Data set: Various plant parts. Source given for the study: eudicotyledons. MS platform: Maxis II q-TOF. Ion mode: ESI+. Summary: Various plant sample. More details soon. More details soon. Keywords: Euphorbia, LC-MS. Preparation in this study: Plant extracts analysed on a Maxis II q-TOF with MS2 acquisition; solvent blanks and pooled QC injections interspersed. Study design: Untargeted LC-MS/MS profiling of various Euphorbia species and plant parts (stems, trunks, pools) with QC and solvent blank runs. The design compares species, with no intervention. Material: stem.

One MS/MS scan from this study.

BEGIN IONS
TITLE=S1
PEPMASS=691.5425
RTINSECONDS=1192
149.1292 100
409.3878 84
177.1666 81
189.1633 80 C14H21+
217.1978 78
163.1436 74
123.1157 63
395.3770 62
135.1150 61
271.2352 56
203.1796 55 C15H23+
161.1320 52 C12H17+
201.1634 49 C15H21+
151.1479 43 C11H19+
END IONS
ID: Best ion formula, uncertain: C44H71N2O4+.
